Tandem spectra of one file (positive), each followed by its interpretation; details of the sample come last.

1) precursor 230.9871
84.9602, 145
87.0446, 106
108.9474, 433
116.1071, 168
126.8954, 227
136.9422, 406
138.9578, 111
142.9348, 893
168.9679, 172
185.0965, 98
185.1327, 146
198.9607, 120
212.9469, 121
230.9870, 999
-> Precursor loses CH4O to 198.9607. RT 0.9 min.

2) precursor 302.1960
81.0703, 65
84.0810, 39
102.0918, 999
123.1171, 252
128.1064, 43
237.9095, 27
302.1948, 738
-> Ranked ion formulas (unconfirmed): C15H28NO5+ 0.88. If right, neutral C15H27NO5, [M+H]+. Assuming C15H28NO5+: peaks explained: 128.1064 C7H14NO+, 123.1171 C9H15+, 102.0918 C5H12NO+, 81.0703 C6H9+. RT 2.4 min.

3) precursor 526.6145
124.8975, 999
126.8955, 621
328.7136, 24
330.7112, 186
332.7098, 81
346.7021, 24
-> Reads as inorganic or metal-containing ion. RT 0.8 min.

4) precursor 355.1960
80.9207, 24
80.9486, 31
82.9457, 75
89.0602, 298 (C4H9O2+)
90.9771, 49
102.0414, 29
103.0395, 26
117.0549, 999 (C5H9O3+)
133.0858, 163 (C6H13O3+)
161.0808, 59 (C7H13O4+ loss of C8H18O5)
177.1125, 30
194.1541, 25
213.2532, 28
314.9953, 26
-> Tentatively COC(=O)COCCOCCOCCOCCOCCOCCO (C15H30O9, [M+H]+). Likely class: Carboxylic acids and derivatives. RT 4.0 min.
Structure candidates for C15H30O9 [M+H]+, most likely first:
COC(=O)COCCOCCOCCOCCOCCOCCO: 0.60
other: 0.40

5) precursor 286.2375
81.0705, 222 (C6H9+)
83.0862, 188 (C6H11+)
95.0860, 313 (C7H11+ loss of C9H21NO3)
97.1016, 207 (C7H13+ loss of C9H19NO3)
109.1015, 209 (C8H13+ loss of C8H19NO3)
121.1015, 158 (C9H13+ loss of C7H19NO3)
135.1169, 150 (C10H15+ loss of C6H17NO3)
177.1638, 532 (C13H21+ loss of C3H11NO3)
195.1744, 539 (C13H23O+ loss of C3H9NO2)
210.1849, 208
212.2007, 400 (C13H26NO+ loss of C3H6O2)
213.1849, 157 (C13H25O2+ loss of C3H7NO)
230.2113, 999 (C13H28NO2+ loss of C3H4O)
269.2108, 789
-> C16H32NO3+; most likely C16H31NO3 as [M+H]+. No structure assigned. RT 9.2 min.

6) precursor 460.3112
87.0447, 51 (C4H7O2+)
89.0603, 999 (C4H9O2+)
131.0702, 28
133.0860, 854 (C6H13O3+)
175.0965, 22
177.1122, 239 (C8H17O4+)
221.1387, 48 (C10H21O5+)
239.1487, 23
283.1740, 30
327.2013, 45
371.2275, 32
415.2538, 350
460.3122, 107 (C20H46NO10+ precursor)
-> Tentatively PEG-10EO, CCOCCOCCOCCOCCOCCOCCOCCOCCOCCO (C20H42O10, [M+NH4]+). Likely class: Organooxygen compounds. RT 3.7 min.
Structure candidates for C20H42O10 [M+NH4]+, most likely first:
PEG-10EO, CCOCCOCCOCCOCCOCCOCCOCCOCCOCCO: 0.55
other: 0.45

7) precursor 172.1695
84.0811, 19 (C5H10N+ loss of C5H12O)
88.0762, 221 (C4H10NO+ loss of C6H12)
96.0450, 19
100.0757, 19 (C5H10NO+ loss of C5H12)
102.0917, 117 (C5H12NO+ loss of C5H10)
112.0395, 22
112.0760, 57
116.1071, 31 (C6H14NO+ loss of C4H8)
126.0912, 28
130.0864, 23
130.9658, 21
148.9770, 21
154.0856, 67
172.1695, 999 (C10H22NO+ precursor)
-> Ion formula probably C10H22NO+. The call may need more than this one scan. RT 8.9 min.
Structure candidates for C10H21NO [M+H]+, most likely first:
Decanamide, CCCCCCCCCC(N)=O: 0.09
N,N-Dimethyloctanamide, CCCCCCCC(=O)N(C)C: 0.05
other: 0.86

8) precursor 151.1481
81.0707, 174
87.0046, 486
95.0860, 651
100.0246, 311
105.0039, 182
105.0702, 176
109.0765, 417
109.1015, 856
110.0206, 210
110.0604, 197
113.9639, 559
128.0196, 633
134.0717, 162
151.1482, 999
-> The ion is C11H19+. RT 9.8 min.

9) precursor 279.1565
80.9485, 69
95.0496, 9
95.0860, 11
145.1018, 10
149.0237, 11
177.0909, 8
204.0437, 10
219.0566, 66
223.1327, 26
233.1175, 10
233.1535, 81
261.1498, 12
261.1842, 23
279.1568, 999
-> The ion is C14H24NaO4+. This ion alone may not settle the call. RT 9.5 min.

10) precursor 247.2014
97.1017, 46 (C7H13+ loss of C5H14N2O3)
107.0857, 73 (C8H11+ loss of C4H16N2O3)
124.0871, 466
125.0965, 112 (C8H13O+ loss of C4H14N2O2)
135.0804, 60 (C9H11O+ loss of C3H16N2O2)
142.1228, 34
145.1014, 35
152.1072, 48 (C9H14NO+ loss of C3H13NO2)
153.0911, 78
159.1167, 31
170.1175, 999 (C9H16NO2+ loss of C3H11NO)
201.1279, 29
202.1437, 296 (C10H20NO3+ loss of C2H7N)
203.1275, 98
-> Ion formula probably C12H27N2O3+. RT 5.5 min.

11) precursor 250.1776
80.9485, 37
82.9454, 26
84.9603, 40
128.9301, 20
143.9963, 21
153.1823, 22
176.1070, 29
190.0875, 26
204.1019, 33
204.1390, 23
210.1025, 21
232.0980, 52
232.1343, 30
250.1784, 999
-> The ion is C13H25NNaO2+. This ion alone may not settle the call. RT 8.3 min.

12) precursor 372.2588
87.0447, 35
89.0602, 590 (C4H9O2+)
103.0392, 25
103.0757, 41 (C5H11O2+)
117.0549, 999 (C5H9O3+)
133.0860, 440 (C6H13O3+)
161.0806, 91 (C7H13O4+)
177.1121, 79 (C8H17O4+ loss of C8H21NO4)
239.1491, 156 (C10H23O6+ loss of C6H15NO2)
297.1898, 39
355.1959, 89
355.2342, 51 (C16H35O8+ loss of NH3)
-> C16H38NO8+; most likely C16H34O8 as [M+NH4]+. No structure assigned. RT 4.1 min.

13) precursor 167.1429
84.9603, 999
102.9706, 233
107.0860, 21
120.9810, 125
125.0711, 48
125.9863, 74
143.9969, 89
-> The ion is C11H19O+. Possibly formed in the source. Some main peaks are unassigned, so the spectrum may be mixed. RT 9.7 min.

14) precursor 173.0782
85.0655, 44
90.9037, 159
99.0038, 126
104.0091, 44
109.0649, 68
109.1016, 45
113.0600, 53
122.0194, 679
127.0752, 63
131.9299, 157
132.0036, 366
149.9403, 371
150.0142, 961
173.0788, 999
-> Ion formula probably C6H14NaO4+. The call may need more than this one scan. Some main peaks are unassigned, so the spectrum may be mixed. RT 1.6 min.

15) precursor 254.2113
82.9455, 151
84.9602, 22
163.1110, 50
175.1483, 28
177.1637, 195 (C13H21+ loss of C2H7NO2)
179.1431, 729 (C12H19O+ loss of C3H9NO)
191.1790, 75
198.0809, 39
201.1638, 174 (C15H21+ loss of 2 H2O + NH3)
219.1743, 279 (C15H23O+ loss of H2O + NH3)
237.1849, 999 (C15H25O2+ loss of NH3)
254.2117, 251 (C15H28NO2+ precursor)
-> C15H28NO2+; most likely C15H24O2 as [M+NH4]+. No structure assigned. RT 8.5 min.

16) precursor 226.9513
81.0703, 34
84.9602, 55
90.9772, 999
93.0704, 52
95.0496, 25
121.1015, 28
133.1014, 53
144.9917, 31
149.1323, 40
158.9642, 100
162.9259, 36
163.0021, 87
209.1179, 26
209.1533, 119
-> Reads as salt cluster ion (C3HO4F3Na3+). RT 6.7 min.

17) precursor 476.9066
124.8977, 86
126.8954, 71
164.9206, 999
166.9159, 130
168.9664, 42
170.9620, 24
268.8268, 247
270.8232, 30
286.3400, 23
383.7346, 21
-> Reads as inorganic or metal-containing ion. RT 0.6 min.

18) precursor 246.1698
81.0706, 138 (C6H9+ loss of C6H15NO4)
82.9453, 74
95.0860, 86 (C7H11+ loss of C5H13NO4)
105.0703, 125 (C8H9+ loss of C4H15NO4)
109.0651, 935 (C7H9O+ loss of C5H15NO3)
111.0442, 80 (C6H7O2+ loss of C6H17NO2)
123.0809, 194 (C8H11O+ loss of C4H13NO3)
151.0752, 195 (C9H11O2+ loss of C3H13NO2)
169.0857, 999 (C9H13O3+ loss of C3H11NO)
183.1017, 131 (C10H15O3+ loss of C2H9NO)
205.0839, 74
211.1325, 107
228.1023, 71
229.1073, 191
-> C12H24NO4+; most likely C12H20O4 as [M+NH4]+. No structure assigned. RT 5.1 min.

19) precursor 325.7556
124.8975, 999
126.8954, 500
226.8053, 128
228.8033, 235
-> Reads as inorganic or metal-containing ion. RT 0.8 min.

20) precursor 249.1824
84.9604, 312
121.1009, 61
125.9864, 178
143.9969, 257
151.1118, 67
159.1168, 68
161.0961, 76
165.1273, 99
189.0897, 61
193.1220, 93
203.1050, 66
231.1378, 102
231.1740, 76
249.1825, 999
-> The ion is C14H26NaO2+. This ion alone may not settle the call. RT 9.6 min.

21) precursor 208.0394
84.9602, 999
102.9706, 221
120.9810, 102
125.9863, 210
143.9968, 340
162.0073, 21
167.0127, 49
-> Reads as calcium adduct ion (CaC7H10N3O2+). RT 8.6 min.

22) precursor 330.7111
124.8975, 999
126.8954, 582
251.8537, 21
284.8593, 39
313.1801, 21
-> Reads as inorganic or metal-containing ion. RT 0.8 min.

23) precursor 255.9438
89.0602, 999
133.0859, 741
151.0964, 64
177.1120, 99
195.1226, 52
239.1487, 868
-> No confident match or formula. RT 2.5 min.

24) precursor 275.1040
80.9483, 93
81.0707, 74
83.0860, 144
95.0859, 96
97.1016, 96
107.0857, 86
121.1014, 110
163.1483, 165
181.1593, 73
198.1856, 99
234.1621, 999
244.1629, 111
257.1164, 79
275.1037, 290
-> The ion is C17H16NaO2+. This ion alone may not settle the call. Some main peaks are unassigned, so the spectrum may be mixed. RT 9.7 min.

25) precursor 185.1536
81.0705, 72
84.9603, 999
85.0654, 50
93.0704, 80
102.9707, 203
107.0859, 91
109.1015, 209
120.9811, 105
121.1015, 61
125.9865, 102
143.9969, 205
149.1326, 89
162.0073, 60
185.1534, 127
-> C11H21O2+; most likely C11H20O2 as [M+H]+. No structure assigned. Some main peaks are unassigned, so the spectrum may be mixed. RT 7.4 min.

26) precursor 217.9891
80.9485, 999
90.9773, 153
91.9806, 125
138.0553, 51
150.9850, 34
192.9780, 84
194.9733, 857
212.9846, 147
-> Reads as inorganic or metal-containing ion. RT 0.6 min.

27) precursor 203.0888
80.9486, 42
84.9602, 123
93.0705, 31
111.0447, 31
120.8790, 51
133.1018, 31
143.9973, 51
157.1021, 62
161.0960, 99
162.0082, 74
171.0627, 999 (C6H12NaO4+ loss of CH4O)
175.1125, 56
185.0969, 56
203.0897, 567 (C7H16NaO5+ precursor)
-> Ion formula probably C7H16NaO5+. RT 1.5 min.

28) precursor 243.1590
81.0705, 236 (C6H9+ loss of C7H14O4)
95.0860, 295 (C7H11+ loss of C6H12O4)
105.0703, 156 (C8H9+ loss of C5H14O4)
119.0856, 253 (C9H11+ loss of C4H12O4)
123.0809, 159 (C8H11O+ loss of C5H12O3)
133.1011, 201 (C10H13+ loss of C3H10O4)
137.1326, 170 (C10H17+ loss of C3H6O4)
161.1325, 946 (C12H17+ loss of CH6O4)
171.1170, 175 (C13H15+ loss of H8O4)
179.1429, 477 (C12H19O+ loss of CH2O2 + H2O)
189.1273, 261 (C13H17O+ loss of 3 H2O)
207.1384, 136 (C13H19O2+ loss of 2 H2O)
225.1465, 119
243.1586, 999 (C13H23O4+ precursor)
-> A weak lead: FA 13:2;O2, C13H22O4, [M+H]+. RT 9.5 min.

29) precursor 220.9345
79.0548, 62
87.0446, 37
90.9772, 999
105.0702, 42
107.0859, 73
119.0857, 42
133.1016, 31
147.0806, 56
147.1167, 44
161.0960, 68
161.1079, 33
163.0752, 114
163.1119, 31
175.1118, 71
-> No annotation. RT 7.7 min.

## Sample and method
Acquired on: Q Exactive
Sample metadata: run type: blank
Data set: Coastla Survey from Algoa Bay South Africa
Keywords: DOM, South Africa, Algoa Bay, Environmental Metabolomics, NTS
